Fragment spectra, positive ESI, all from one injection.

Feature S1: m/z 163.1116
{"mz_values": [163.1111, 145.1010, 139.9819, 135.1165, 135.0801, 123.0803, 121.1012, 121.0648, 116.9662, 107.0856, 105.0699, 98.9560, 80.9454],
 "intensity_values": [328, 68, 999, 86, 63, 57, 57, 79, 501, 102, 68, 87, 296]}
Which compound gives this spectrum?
Best ion formula, uncertain: C11H15O+. Much of the strong signal is not assigned to this ion. Elutes at 121 s.

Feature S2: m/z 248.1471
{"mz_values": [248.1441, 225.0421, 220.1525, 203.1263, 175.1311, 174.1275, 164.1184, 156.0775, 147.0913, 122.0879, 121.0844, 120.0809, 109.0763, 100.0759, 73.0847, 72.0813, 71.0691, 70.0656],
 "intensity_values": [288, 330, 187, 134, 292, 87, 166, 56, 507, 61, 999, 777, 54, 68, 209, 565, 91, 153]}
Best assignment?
Neutral losses: CO to 220.1525, CH3NO to 203.1263. Fragments with one fitting formula: 174.1275 C12H16N+, 164.1184 C9H14N3+, 120.0809 C8H10N+, 109.0763 C6H9N2+, 70.0656 C4H8N+. Elutes at 124 s.

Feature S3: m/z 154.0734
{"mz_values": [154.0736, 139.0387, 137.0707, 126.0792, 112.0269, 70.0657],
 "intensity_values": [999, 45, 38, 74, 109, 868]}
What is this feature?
Neutral losses: C3H6 to 112.0269. Elutes at 124 s.

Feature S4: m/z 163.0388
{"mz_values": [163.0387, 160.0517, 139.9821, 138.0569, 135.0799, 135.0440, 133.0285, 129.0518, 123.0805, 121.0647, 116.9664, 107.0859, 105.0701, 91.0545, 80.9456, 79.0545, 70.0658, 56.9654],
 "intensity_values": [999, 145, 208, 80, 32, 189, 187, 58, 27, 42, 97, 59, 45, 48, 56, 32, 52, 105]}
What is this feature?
Neutral losses: CO to 135.0440, CH2O to 133.0285, H2S to 129.0518. Fragments with one fitting formula: 91.0545 C7H7+, 79.0545 C6H7+. Elutes at 125 s.

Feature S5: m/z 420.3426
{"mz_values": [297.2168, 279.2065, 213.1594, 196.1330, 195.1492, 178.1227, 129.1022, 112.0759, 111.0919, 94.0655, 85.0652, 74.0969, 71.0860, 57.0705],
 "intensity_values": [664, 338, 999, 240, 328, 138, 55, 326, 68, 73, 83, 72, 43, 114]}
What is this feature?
Fragments with one fitting formula: 129.1022 C6H13N2O+, 112.0759 C6H10NO+, 111.0919 C6H11N2+, 94.0655 C6H8N+, 85.0652 C5H9O+, 74.0969 C4H12N+. Candidate ion formulas, none certain: C21H46N3O5+ (67% of fragment height). Elutes at 136 s.

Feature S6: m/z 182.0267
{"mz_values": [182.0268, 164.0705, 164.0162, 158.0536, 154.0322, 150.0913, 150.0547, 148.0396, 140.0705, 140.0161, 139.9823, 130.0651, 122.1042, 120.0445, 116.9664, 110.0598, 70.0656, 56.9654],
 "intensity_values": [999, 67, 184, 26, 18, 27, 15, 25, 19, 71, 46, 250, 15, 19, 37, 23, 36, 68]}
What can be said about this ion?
Best ion formula, uncertain: C8H8NO2S+. The call may need more than this one scan. Elutes at 138 s.

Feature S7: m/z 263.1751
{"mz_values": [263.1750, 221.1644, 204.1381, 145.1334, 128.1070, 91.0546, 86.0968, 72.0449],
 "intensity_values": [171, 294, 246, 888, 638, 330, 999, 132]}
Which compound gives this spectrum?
[M+H]+ of C15H22N2O2, probably N1-acetyl-N7-phenylacetyl cadaverine, CC(=O)NCCCCCNC(=O)Cc1ccccc1. Class: Benzene and substituted derivatives. (p = 0.75). Elutes at 142 s.
Fragment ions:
72.0449 C3H6NO+
86.0968 C5H12N+
91.0546 C7H7+ benzyl/tropylium
128.1070 C7H14NO+ (piece *CCCCCNC(C)=O)
145.1334 C7H17N2O+ (piece *NCCCCCNC(C)=O)
204.1381 C13H18NO+ (piece *CCCCCNC(=O)Cc1ccccc1)
221.1644 C13H21N2O+
263.1750 C15H23N2O2+ precursor
Possible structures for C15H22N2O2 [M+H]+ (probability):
N1-acetyl-N7-phenylacetyl cadaverine, CC(=O)NCCCCCNC(=O)Cc1ccccc1 (0.75)
something else (0.25)

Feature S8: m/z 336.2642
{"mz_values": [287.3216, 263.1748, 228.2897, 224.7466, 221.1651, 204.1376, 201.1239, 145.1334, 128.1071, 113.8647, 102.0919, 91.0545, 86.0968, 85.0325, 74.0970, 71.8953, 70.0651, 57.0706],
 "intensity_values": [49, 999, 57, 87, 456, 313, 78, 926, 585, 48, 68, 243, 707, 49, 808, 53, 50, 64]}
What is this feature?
Fragments with one fitting formula: 145.1334 C7H17N2O+, 128.1071 C7H14NO+, 91.0545 C7H7+, 86.0968 C5H12N+. Elutes at 142 s.

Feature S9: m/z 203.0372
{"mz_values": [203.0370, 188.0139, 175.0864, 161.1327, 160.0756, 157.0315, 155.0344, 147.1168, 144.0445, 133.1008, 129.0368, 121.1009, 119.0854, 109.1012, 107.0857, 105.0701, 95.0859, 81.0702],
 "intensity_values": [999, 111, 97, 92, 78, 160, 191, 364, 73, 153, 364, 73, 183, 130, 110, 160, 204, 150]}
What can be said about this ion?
Neutral losses: CH2O2 to 157.0315, CH4S to 155.0344, C2H2O3 to 129.0368. Fragments with one fitting formula: 155.0344 C7H7O4+, 107.0857 C8H11+, 105.0701 C8H9+, 95.0859 C7H11+, 81.0702 C6H9+. Elutes at 143 s.

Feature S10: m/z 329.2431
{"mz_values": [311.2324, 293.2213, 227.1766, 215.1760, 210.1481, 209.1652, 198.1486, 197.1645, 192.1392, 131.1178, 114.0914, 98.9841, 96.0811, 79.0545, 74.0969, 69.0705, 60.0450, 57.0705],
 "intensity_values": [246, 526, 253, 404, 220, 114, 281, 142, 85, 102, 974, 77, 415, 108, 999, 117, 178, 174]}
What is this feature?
C17H33N2O4+; most likely C17H32N2O4 as [M+H]+. No structure assigned. (p = 0.87). Elutes at 148 s.
Fragment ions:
57.0705 C4H9+
60.0450 C2H6NO+
69.0705 C5H9+
74.0969 C4H12N+
79.0545 C6H7+
96.0811 C6H10N+
114.0914 C6H12NO+
131.1178 C6H15N2O+
197.1645 C11H21N2O+
198.1486 C11H20NO2+
209.1652 C12H21N2O+
210.1481 C12H20NO2+
215.1760 C11H23N2O2+
311.2324 C17H31N2O3+

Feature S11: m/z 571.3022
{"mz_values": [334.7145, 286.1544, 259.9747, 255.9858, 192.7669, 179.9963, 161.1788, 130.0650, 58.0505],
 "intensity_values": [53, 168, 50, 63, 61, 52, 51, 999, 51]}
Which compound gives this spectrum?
Fragments with one fitting formula: 130.0650 C9H8N+. Candidate ion formulas, none certain: C26H48N2NaO8S+ (69% of fragment height). Elutes at 150 s.

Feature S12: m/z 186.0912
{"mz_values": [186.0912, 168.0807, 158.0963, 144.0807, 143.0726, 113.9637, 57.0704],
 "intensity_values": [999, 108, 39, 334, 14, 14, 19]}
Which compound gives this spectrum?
C12H12NO+; most likely C12H11NO as [M+H]+. No structure assigned. Class: Indoles and derivatives. (p = 0.89). Elutes at 153 s.
Fragment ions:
144.0807 C10H10N+
158.0963 C11H12N+
168.0807 C12H10N+
186.0912 C12H12NO+ precursor

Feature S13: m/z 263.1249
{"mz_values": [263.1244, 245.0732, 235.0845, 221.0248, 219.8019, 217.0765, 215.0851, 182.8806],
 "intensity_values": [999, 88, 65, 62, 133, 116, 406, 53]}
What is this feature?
Best ion formula, uncertain: C13H20NaO4+. This ion alone may not settle the call. Elutes at 157 s.

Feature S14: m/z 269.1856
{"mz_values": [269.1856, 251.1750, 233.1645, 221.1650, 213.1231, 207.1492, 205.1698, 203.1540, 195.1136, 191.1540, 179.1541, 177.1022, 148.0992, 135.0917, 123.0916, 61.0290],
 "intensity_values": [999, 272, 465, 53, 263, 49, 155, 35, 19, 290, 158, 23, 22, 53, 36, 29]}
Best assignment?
C14H25N2O3+; most likely C14H24N2O3 as [M+H]+. No structure assigned. (p = 0.88). Elutes at 161 s.
Fragment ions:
61.0290 C2H5O2+
123.0916 C7H11N2+
135.0917 C8H11N2+
179.1541 C11H19N2+
191.1540 C12H19N2+
195.1136 C10H15N2O2+
203.1540 C13H19N2+
205.1698 C13H21N2+
207.1492 C12H19N2O+
213.1231 C10H17N2O3+
221.1650 C13H21N2O+
233.1645 C14H21N2O+
251.1750 C14H23N2O2+
269.1856 C14H25N2O3+ precursor

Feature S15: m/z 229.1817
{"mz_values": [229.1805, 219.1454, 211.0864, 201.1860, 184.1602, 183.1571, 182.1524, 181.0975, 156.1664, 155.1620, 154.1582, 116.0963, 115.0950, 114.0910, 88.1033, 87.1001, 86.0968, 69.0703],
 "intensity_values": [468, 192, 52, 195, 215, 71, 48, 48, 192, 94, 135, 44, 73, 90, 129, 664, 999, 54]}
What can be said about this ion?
Composition C12H23N2O2+; not identified further. What was isolated is the M+2 isotope of that ion. Elutes at 161 s.

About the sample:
Sample origin: Streptomyces sp.
Acquired on: Q Exactive HF
Dataset: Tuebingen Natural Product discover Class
Keywords: Natural compounds, Streptomyces
